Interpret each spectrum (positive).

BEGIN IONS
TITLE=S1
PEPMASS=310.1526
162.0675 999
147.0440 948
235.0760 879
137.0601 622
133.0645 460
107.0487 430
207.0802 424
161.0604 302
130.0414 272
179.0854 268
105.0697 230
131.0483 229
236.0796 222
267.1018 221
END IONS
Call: Probably not a sample metabolite as such: calcium adduct ion, CaC12H30O4S+. (p = 0.56). RT 322 s.

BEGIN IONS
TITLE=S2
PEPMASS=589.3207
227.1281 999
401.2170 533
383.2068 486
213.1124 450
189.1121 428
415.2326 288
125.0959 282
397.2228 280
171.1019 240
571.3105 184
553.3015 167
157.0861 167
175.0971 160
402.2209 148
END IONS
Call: Mass differences fit H2O to 571.3105, 2 H2O to 553.3015. Ion formula probably C29H49O12+. RT 337 s.

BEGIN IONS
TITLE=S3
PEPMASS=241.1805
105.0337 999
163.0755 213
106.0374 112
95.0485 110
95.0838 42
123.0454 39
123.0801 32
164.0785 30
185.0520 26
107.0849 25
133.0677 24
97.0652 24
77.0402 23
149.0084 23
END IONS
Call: Tentative formulas, best first: C14H25O3+ (56% of fragment height). RT 305 s.

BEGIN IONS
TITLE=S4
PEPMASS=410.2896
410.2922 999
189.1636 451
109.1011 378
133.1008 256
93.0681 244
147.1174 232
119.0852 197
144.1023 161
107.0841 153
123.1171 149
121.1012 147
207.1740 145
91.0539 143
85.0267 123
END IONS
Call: C23H40NO5+; most likely C23H39NO5 as [M+H]+. No structure assigned. (p = 0.77). RT 335 s.

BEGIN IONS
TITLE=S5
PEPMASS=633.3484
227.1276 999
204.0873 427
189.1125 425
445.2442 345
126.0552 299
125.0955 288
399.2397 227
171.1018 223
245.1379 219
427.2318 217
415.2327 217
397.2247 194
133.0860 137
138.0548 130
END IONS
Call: Ion formula probably C31H53O13+. RT 335 s.

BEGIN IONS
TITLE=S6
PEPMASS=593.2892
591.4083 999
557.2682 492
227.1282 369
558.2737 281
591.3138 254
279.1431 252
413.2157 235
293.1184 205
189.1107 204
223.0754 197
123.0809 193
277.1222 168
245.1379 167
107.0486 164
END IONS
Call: Mass differences fit 2 H2O to 557.2682. RT 336 s.

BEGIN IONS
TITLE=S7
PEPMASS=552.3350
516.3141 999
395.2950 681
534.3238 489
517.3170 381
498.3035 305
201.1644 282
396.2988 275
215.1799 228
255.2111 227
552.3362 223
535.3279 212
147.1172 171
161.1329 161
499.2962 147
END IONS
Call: Mass differences fit H2O to 534.3238, 2 H2O to 516.3141, 3 H2O to 498.3035. Ion formula probably C30H50NO6S+. This scan alone may not settle the call. (p = 0.79). RT 314 s.

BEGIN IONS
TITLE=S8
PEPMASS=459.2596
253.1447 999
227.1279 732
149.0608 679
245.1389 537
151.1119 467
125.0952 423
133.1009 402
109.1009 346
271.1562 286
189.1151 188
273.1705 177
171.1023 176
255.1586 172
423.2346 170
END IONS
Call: Mass differences fit 2 H2O to 423.2346. Ion formula probably C23H39O9+. This scan alone may not settle the call. (p = 0.87). RT 318 s.

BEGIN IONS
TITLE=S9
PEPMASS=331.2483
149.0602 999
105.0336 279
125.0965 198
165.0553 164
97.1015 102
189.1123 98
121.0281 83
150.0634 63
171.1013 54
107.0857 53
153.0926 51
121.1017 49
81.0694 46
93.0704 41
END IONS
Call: C18H35O5+; most likely C18H34O5 as [M+H]+. No structure assigned. (p = 0.73). RT 316 s.

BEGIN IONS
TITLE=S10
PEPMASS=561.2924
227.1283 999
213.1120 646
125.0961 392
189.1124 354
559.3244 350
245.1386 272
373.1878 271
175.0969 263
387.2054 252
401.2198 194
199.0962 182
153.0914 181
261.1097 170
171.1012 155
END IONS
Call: Ion formula probably C27H45O12+. RT 317 s.

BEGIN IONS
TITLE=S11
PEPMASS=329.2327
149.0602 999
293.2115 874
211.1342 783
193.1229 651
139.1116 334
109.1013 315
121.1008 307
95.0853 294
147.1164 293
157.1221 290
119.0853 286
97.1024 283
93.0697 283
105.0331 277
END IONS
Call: Mass differences fit 2 H2O to 293.2115. A weak lead: FA 18:2;O3, C18H32O5, [M+H]+. (p = 0.57). RT 300 s.

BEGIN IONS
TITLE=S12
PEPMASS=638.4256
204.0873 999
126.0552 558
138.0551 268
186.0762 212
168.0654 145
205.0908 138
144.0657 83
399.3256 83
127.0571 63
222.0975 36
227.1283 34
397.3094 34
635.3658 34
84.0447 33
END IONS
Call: C35H60NO9+; most likely C35H59NO9 as [M+H]+. No structure assigned. (p = 0.84). RT 324 s.
Possible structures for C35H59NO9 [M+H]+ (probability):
- CC(=O)NC1C(OC2CC3CC(O)CCC3(C)C3CCC4(C)C(C(C)CCCC(C)C(=O)O)CCC4C23)OC(CO)C(O)C1O (in silico) (9%)
- CC(=O)NC1C(OC2CCC3(C)C(C2)CC(O)C2C3CCC3(C)C(C(C)CCCC(C)C(=O)O)CCC23)OC(CO)C(O)C1O (in silico) (3%)
- something else (88%)

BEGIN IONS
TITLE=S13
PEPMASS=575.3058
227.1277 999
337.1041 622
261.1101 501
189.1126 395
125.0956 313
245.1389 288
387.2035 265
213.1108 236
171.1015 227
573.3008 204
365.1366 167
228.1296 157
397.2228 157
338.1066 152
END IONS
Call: Ion formula probably C28H47O12+. RT 329 s.

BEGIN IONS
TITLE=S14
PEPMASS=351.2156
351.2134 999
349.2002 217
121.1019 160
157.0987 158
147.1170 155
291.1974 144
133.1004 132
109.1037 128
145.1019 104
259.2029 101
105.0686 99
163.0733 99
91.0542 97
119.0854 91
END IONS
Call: Small ions: 145.1019 C11H13+, 121.1019 C9H13+. Tentative formulas, best first: C18H32NaO5+ (82% of fragment height). RT 330 s.

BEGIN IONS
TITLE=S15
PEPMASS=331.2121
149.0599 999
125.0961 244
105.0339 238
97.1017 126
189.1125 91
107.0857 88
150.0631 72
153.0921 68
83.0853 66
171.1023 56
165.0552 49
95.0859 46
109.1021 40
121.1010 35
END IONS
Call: Ion formula probably C13H27N6O4+. The call may need more than this one scan. (p = 0.56). RT 317 s.

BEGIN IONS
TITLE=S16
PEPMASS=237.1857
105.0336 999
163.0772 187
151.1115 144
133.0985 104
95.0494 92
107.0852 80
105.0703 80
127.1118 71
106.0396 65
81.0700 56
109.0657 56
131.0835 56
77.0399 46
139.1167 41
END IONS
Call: C15H25O2+; most likely C15H24O2 as [M+H]+. No structure assigned. This scan alone may not settle the call. (p = 0.80). RT 320 s.

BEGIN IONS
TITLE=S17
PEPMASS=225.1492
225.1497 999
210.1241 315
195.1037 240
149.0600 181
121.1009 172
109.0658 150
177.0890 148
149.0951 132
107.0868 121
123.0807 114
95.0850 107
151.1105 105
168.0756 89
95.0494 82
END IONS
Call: Ion formula probably C13H21O3+. (p = 0.84). RT 302 s.
Possible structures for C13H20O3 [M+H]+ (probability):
- Methyl jasmonate, CCC=CCC1C(=O)CCC1CC(=O)OC (25%)
- something else (75%)

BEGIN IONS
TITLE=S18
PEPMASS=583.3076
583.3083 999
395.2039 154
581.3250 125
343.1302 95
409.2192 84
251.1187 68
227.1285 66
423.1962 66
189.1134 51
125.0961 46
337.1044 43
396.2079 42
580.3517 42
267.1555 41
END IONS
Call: Ion formula probably C28H48NaO11+. This scan alone may not settle the call. (p = 0.72). RT 333 s.

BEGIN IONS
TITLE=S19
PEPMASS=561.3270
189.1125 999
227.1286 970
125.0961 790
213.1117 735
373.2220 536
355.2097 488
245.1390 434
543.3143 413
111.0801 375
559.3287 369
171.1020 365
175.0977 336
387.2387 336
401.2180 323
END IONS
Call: Mass differences fit H2O to 543.3143. Ion formula probably C28H49O11+. RT 334 s.

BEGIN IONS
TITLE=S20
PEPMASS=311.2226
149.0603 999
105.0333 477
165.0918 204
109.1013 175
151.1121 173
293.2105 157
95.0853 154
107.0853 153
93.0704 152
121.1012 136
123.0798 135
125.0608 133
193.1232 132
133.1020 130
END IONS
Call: Mass differences fit H2O to 293.2105. Ion formula C18H31O4+; adduct and structure open. This scan alone may not settle the call. (p = 0.91). RT 298 s.

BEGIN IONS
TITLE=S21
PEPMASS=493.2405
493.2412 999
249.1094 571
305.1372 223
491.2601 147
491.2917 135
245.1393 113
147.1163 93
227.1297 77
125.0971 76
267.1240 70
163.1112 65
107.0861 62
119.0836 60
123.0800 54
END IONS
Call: C24H38NaO9+; most likely C24H38O9 as [M+Na]+. No structure assigned. This scan alone may not settle the call. (p = 0.75). RT 314 s.

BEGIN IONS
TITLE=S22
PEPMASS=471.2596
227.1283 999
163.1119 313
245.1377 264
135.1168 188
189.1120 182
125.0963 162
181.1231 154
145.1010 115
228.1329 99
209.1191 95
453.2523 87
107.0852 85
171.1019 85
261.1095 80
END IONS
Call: C24H39O9+; most likely C24H38O9 as [M+H]+. No structure assigned. (p = 0.75). RT 319 s.

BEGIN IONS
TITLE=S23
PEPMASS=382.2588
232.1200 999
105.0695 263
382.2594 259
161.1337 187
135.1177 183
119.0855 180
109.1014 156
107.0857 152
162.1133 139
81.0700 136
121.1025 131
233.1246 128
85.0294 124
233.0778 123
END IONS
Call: A weak lead: CAR 14:3;O, C21H35NO5, [M+H]+. (p = 0.53). RT 303 s.

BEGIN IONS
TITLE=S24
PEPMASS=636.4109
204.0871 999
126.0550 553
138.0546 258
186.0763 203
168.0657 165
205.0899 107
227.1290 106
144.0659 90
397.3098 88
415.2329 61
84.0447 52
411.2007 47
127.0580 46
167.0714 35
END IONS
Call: Small ions: 144.0659 C6H10NO3+, 84.0447 C4H6NO+. RT 322 s.

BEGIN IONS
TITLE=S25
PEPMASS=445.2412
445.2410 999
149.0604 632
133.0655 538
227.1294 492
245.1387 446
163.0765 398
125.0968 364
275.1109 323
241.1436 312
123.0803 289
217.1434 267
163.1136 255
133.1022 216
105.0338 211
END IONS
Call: Small ions: 133.1022 C10H13+. Tentative formulas, best first: C20H38NaO9+ (100% of fragment height). RT 305 s.

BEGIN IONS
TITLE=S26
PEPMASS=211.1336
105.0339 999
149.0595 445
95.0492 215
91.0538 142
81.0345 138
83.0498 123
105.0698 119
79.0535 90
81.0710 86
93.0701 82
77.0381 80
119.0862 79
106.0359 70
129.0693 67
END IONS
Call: C12H19O3+; most likely C12H18O3 as [M+H]+. No structure assigned. (p = 0.83). RT 299 s.

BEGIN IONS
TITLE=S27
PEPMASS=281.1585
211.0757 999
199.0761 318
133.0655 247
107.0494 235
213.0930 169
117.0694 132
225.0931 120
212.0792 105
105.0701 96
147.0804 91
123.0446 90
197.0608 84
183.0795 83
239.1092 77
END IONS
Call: Small ions: 105.0701 C8H9+. RT 305 s.

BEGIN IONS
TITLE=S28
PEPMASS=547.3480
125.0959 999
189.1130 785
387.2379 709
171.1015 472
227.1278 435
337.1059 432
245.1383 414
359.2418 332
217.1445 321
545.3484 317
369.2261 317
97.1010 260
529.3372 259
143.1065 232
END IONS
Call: Mass differences fit H2O to 529.3372. C28H51O10+; most likely C28H50O10 as [M+H]+. No structure assigned. This scan alone may not settle the call. (p = 0.72). RT 337 s.

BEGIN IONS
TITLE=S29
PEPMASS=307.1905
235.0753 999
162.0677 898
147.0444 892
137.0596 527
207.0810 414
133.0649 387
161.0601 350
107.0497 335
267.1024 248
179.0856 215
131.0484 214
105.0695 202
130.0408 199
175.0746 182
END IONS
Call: Ion formula probably C18H27O4+. This scan alone may not settle the call. (p = 0.72). RT 323 s.

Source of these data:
Sample origin: Homo sapiens
Instrument: maXis
Preparation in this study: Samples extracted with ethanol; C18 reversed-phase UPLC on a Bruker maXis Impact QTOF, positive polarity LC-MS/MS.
Run details: material: feces; method: C18 RP-UPLC maXis Impact positive mode; clinical group: healthy late preterm infant
